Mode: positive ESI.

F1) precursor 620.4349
- Large (above 40% of base peak): 133.0855 [C6H13O3+] / 177.1111 [C8H17O4+] / 603.4055 / 620.4355 [C32H62NO10+ (precursor)]
- Medium (10-40%): 89.0595 [C4H9O2+] / 121.0642 [C8H9O+] / 131.0706 [C6H11O3+] / 134.0882 / 210.1221 / 221.1355 / 235.1310 / 253.1411 / 275.2339 / 277.2174 [C18H29O2+] / 492.2796 [C23H42NO10+ (loss of C9H20)] / 562.7300 / 578.1666 / 604.4095
-> Ion C32H62NO10+, likely [M+NH4]+ of C32H58O10; structure open. A better scan would help confirm this. Estimated probability 0.78. Observed at 3.1 min.
Structure candidates for C32H58O10 [M+NH4]+, most likely first: CCCCCCCCc1ccc(OCCOCCOCCOCCOCCOCCOCCOCCOCCO)cc1, p=0.43 | CC(C)CCCCCc1ccc(OCCOCCOCCOCCOCCOCCOCCOCCOCCO)cc1, p=0.09 | other, p=0.48

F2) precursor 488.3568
- Large (above 40% of base peak): 89.0596 / 121.0644 [C8H9O+] / 133.0845 / 165.0896 / 277.2166 / 359.2064 [C18H31O7+ (loss of C8H19N)] / 471.3313 [C26H47O7+ (loss of NH3)]
- Medium (10-40%): 57.0696 [C4H9+] / 122.0659 / 135.1003 / 177.1126 / 209.1175 [C12H17O3+] / 233.1870 / 278.2190 / 322.2465 / 360.2114 / 361.2049 / 472.3401
-> Tentative composition C26H50NO7+. A better scan would help confirm this. Estimated probability 0.85. Observed at 3.2 min.
Structure candidates for C26H46O7 [M+NH4]+, most likely first: CC(C)(C)CC(C)(C)c1ccc(OCCOCCOCCOCCOCCOCCO)cc1, p=0.09 | CCCCCCCCc1ccc(OCCOCCOCCOCCOCCOCCO)cc1, p=0.07 | other, p=0.84

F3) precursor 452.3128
- Large (above 40% of base peak): 62.0610 [C2H8NO+] / 173.0199 [C3H10O6P+]
- Medium (10-40%): 69.0685 / 97.1011 [C7H13+] / 104.1053 / 112.1187 / 121.0609 / 142.0254 [C2H9NO4P+] / 165.1631 [C12H21+] / 197.1883 / 256.2606 / 311.2870 / 313.2708 / 393.2407 [C19H38O6P+ (loss of C3H9N)]
- Small (below 10%): 63.0623 / 95.0840 / 98.9839 [H4O4P+] / 158.9104
-> Tentative composition C22H47NO6P+. Estimated probability 0.63. Observed at 2.4 min.

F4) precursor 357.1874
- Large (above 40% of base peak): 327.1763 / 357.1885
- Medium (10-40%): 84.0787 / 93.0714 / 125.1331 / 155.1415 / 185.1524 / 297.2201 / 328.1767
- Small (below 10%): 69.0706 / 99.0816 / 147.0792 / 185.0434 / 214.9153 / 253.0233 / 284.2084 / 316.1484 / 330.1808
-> Precursor loses CH2O to 327.1763. Small ions: 125.1331 C9H17+. Observed at 3.3 min.

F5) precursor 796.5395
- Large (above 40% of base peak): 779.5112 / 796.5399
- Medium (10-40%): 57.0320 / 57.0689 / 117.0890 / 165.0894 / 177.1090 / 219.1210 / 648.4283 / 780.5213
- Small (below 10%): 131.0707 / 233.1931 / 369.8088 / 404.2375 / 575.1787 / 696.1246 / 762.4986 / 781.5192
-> Ion formula C40H78NO14+; adduct and structure open. A better scan would help confirm this. Observed at 2.9 min.

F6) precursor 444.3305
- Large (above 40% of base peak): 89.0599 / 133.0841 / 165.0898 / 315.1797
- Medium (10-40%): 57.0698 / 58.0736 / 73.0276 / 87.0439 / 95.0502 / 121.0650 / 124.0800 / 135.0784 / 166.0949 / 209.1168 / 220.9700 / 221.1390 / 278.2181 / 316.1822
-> Ion formula C24H46NO6+; adduct and structure open. Observed at 3.3 min.

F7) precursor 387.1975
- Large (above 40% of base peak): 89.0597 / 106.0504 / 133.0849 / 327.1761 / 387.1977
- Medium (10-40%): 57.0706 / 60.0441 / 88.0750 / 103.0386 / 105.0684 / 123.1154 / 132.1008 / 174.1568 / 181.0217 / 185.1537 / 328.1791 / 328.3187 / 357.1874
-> Precursor loses CH2O to 357.1874, C2H4O2 to 327.1761. Small ions: 106.0504 C3H8NO3+, 103.0386 C4H7O3+, 89.0597 C4H9O2+, 88.0750 C4H10NO+, 60.0441 C2H6NO+, 57.0706 C4H9+. Observed at 3.4 min.

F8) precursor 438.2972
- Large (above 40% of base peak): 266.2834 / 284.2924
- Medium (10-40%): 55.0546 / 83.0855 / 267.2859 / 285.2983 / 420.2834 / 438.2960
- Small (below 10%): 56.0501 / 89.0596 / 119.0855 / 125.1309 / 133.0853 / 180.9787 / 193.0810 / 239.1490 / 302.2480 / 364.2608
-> Ion C21H45NO6P+, likely [M+H]+ of C21H44NO6P; structure open. Observed at 3.2 min.

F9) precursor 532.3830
- Large (above 40% of base peak): 89.0599 / 133.0859 / 177.1105 / 516.3549 [C27H50NO8+ (loss of CH4)]
- Medium (10-40%): 57.0693 [C4H9+] / 77.0379 [C6H5+] / 113.1317 [C8H17+] / 121.0639 [C8H9O+] / 134.0887 / 165.0889 / 206.0944 [C12H14O3+•] / 233.1898 [C16H25O+] / 277.2141 / 278.2162 / 403.2312 [C20H35O8+ (loss of C8H19N)] / 405.2361 / 515.3569 [C28H51O8+ (loss of NH3)] / 532.3887 [C28H54NO8+ (precursor)]
-> Tentative composition C28H54NO8+. Estimated probability 0.79. Observed at 3.2 min.

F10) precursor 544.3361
- Large (above 40% of base peak): 86.0960 [C5H12N+] / 146.9814 [C2H5NaO4P+] / 485.2642 [C23H43NaO7P+ (loss of C3H9N)] / 544.3343 [C26H52NNaO7P+ (precursor)]
- Medium (10-40%): 339.2891 [C21H39O3+] / 486.2655
- Small (below 10%): 57.0682 / 95.0465 [C4H8NaO+] / 104.1052 / 121.1001 [C9H13+] / 139.1451 / 147.9865 / 195.0952 / 207.9992 / 265.1926 / 361.2688 / 362.2700 / 411.2419
-> Probably LPC 18:1, C26H52NO7P, as [M+Na]+. A better scan would help confirm this. Estimated probability 0.85. Observed at 2.7 min.

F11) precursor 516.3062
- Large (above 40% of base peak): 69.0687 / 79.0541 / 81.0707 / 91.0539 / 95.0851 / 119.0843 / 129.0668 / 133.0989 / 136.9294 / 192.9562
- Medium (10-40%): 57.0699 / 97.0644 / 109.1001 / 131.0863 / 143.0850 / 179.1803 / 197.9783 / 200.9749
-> Ranked ion formulas (unconfirmed): C24H48NNaO7P+ (67% of fragment height). Small ions: 143.0850 C11H11+, 131.0863 C10H11+, 95.0851 C7H11+, 91.0539 C7H7+, 81.0707 C6H9+, 79.0541 C6H7+, 57.0699 C4H9+. Observed at 2.4 min.

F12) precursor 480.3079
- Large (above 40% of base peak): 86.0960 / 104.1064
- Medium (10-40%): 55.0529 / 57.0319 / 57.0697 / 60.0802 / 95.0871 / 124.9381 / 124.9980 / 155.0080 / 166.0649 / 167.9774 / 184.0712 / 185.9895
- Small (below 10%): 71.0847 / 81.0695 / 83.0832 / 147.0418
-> Probably LPC 15:1, C23H46NO7P, as [M+H]+. Observed at 3.0 min.

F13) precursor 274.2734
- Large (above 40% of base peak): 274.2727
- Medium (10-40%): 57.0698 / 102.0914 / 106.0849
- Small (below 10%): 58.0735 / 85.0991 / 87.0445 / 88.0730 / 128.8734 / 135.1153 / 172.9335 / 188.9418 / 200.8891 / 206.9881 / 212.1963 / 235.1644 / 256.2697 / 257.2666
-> Ion C16H36NO2+, likely [M+H]+ of C16H35NO2; structure open. Observed at 3.4 min.

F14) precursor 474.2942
- Large (above 40% of base peak): 431.2520 [C20H41NaO6P+ (loss of C2H5N)]
- Medium (10-40%): 413.2403 [C20H39NaO5P+ (loss of C2H7NO)] / 432.2507 [C19H40NNaO6P+ (loss of C3H6)] / 433.2372 / 474.2922 [C22H46NNaO6P+ (precursor)]
- Small (below 10%): 89.0586 / 133.0880 / 155.0316 / 164.0074 [C2H8NNaO4P+] / 183.9978 / 204.0650 / 238.0300 / 337.2701 / 351.2913 / 415.2142 / 457.1956
-> Probably LPE O-17:1, C22H46NO6P, as [M+Na]+. Estimated probability 0.73. Observed at 2.3 min.

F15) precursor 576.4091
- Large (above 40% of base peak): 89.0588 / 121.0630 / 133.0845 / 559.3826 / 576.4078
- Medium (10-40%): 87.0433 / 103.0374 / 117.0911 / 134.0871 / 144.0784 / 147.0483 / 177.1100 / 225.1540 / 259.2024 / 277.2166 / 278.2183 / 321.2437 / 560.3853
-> Ion formula C30H58NO9+; adduct and structure open. A better scan would help confirm this. Observed at 3.2 min.

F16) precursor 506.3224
- Large (above 40% of base peak): 69.0695 [C5H9+] / 81.0689 [C6H9+] / 95.0844
- Medium (10-40%): 55.0540 [C4H7+] / 57.0338 [C3H5O+] / 57.0701 [C4H9+] / 67.0538 [C5H7+] / 71.0860 [C5H11+] / 79.0536 [C6H7+] / 83.0867 / 97.1017 [C7H13+] / 105.0687 / 107.0832 / 109.1014 [C8H13+] / 119.0847 [C9H11+] / 129.0534 / 217.1915 / 273.2556
-> Tentative composition C25H49NO7P+. A better scan would help confirm this. Estimated probability 0.53. Observed at 3.6 min.

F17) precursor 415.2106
- Large (above 40% of base peak): 119.0845 [C9H11+]
- Medium (10-40%): 69.0682 / 70.9988 / 79.0542 [C6H7+] / 81.0690 [C6H9+] / 103.0522 / 107.0843 / 120.0885 / 136.9196 / 185.1539 [C11H21O2+]
- Small (below 10%): 89.0597 / 100.9664 / 108.0886 / 117.0685 / 121.0264 / 294.7996 / 345.1711 [C20H25O5+ (loss of C4H6O)] / 386.1127
-> Tentative composition C24H31O6+. Estimated probability 0.81. Observed at 3.4 min.

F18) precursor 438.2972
- Large (above 40% of base peak): 266.2834 [C18H36N+ (loss of C3H9O6P)] / 284.2936 [C18H38NO+ (loss of C3H7O5P)]
- Medium (10-40%): 123.0416 / 195.1216 / 267.2863 / 285.2965 / 420.2856 [C21H43NO5P+ (loss of H2O)] / 421.2894 / 438.2964 [C21H45NO6P+ (precursor)]
- Small (below 10%): 56.0484 / 89.0582 / 117.0695 [C9H9+] / 142.9372 / 155.0076 / 193.1201 / 359.2188 / 364.2627 [C18H39NO4P+ (loss of C3H6O2)] / 366.8107
-> Probably LPE O-16:1, C21H44NO6P, as [M+H]+. A better scan would help confirm this. Estimated probability 0.70. Observed at 2.3 min.

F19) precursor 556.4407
- Large (above 40% of base peak): 89.0592 [C4H9O2+] / 133.0848 / 371.2266 [C16H35O9+ (loss of C12H27N)]
- Medium (10-40%): 177.1109 / 178.1143 / 229.9502 / 327.2016 [C14H31O8+] / 372.2317
- Small (below 10%): 73.0640 [C4H9O+] / 134.0886 / 146.9825 / 221.1374 [C10H21O5+] / 283.1741 [C12H27O7+] / 328.2008 / 373.2343 / 539.4109 / 556.4399 [C28H62NO9+ (precursor)]
-> Ion formula C28H62NO9+; adduct and structure open. Class: Organooxygen compounds. A better scan would help confirm this. Estimated probability 0.98. Observed at 3.8 min.

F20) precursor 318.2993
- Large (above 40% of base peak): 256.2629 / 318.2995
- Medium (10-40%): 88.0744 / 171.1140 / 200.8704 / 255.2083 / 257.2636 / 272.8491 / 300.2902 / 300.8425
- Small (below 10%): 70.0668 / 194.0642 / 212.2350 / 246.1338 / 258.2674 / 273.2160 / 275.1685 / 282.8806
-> Tentative composition C18H40NO3+. Observed at 3.2 min.

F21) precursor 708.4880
- Large (above 40% of base peak): 57.0694 [C4H9+] / 89.0593 [C4H9O2+] / 121.0641 [C8H9O+]
- Medium (10-40%): 58.0751 / 87.0433 [C4H7O2+] / 90.0624 / 93.0688 [C7H9+] / 133.0871 / 147.0796 [C10H11O+] / 163.1123 [C11H15O+] / 177.1105 / 233.1859 / 234.1933 / 277.2131 / 303.2343
- Small (below 10%): 73.0276 [C3H5O2+] / 248.2088 / 364.8484
-> Tentative composition C36H70NO12+. A better scan would help confirm this. Estimated probability 0.80. Observed at 3.0 min.

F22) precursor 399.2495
- Large (above 40% of base peak): 57.0698 [C4H9+ (*CCCC)]
- Medium (10-40%): 55.0549 [C4H7+] / 73.0094 / 98.9828 / 175.0352
- Small (below 10%): 56.9636 / 71.0855 [C5H11+] / 178.9038 / 221.0428 / 226.0954 / 264.8658 / 281.0860 / 302.8463 / 312.8700
-> [M+H]+ of C18H39O7P, probably Tri(butoxyethyl)phosphate, CCCCOCCOP(=O)(OCCOCCCC)OCCOCCCC. Class: Organic phosphoric acids and derivatives. A better scan would help confirm this. Estimated probability 0.81. Observed at 3.6 min.
Structure candidates for C18H39O7P [M+H]+, most likely first: Tri(butoxyethyl)phosphate, CCCCOCCOP(=O)(OCCOCCCC)OCCOCCCC, p=0.81 | tris[2-[(2-methylpropan-2-yl)oxy]ethyl] phosphate, CC(C)(C)OCCOP(=O)(OCCOC(C)(C)C)OCCOC(C)(C)C, p=0.03 | other, p=0.16

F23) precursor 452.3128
- Large (above 40% of base peak): 280.2994 [C19H38N+ (loss of C3H9O6P)] / 298.3093 [C19H40NO+ (loss of C3H7O5P)] / 434.3026 [C22H45NO5P+ (loss of H2O)] / 452.3123 [C22H47NO6P+ (precursor)]
- Medium (10-40%): 281.3023 / 299.3135 / 378.2769 [C19H41NO4P+ (loss of C3H6O2)] / 435.3038
- Small (below 10%): 67.0530 / 75.0445 / 83.0853 [C6H11+] / 99.1152 / 198.0509 / 320.8457 / 333.1355 / 360.2654 / 379.2753 / 435.9790
-> Tentatively the lipid LPE O-17:1 (C22H46NO6P, [M+H]+). Estimated probability 0.61. Observed at 3.4 min.

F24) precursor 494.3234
- Large (above 40% of base peak): 55.0542 [C4H7+] / 57.0333 [C3H5O+] / 57.0696 [C4H9+] / 67.0546 [C5H7+] / 69.0693 [C5H9+] / 83.0851 [C6H11+] / 97.1011 [C7H13+] / 109.1005 [C8H13+]
- Medium (10-40%): 68.0568 / 81.0700 [C6H9+] / 85.1007 [C6H13+] / 93.0691 [C7H9+] / 95.0848 [C7H11+] / 111.1157 / 121.1006 [C9H13+] / 135.1167 [C10H15+] / 322.3092 [C21H40NO+ (loss of C3H9O6P)] / 354.3074
-> Tentatively the lipid LPE 19:1 (C24H48NO7P, [M+H]+). Estimated probability 0.55. Observed at 3.6 min.

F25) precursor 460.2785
- Large (above 40% of base peak): 417.2369 [C19H39NaO6P+ (loss of C2H5N)]
- Medium (10-40%): 176.9901 / 418.2406 / 460.2780 [C21H44NNaO6P+ (precursor)]
- Small (below 10%): 145.9969 [C2H6NNaO3P+] / 349.1674 / 363.3089 / 399.2261 / 419.2444
-> Tentatively the lipid LPE O-16:1 (C21H44NO6P, [M+Na]+). Estimated probability 0.52. Observed at 3.0 min.

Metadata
Source: Tunicata
Acquired on: 6545 Q-TOF LC/MS
Study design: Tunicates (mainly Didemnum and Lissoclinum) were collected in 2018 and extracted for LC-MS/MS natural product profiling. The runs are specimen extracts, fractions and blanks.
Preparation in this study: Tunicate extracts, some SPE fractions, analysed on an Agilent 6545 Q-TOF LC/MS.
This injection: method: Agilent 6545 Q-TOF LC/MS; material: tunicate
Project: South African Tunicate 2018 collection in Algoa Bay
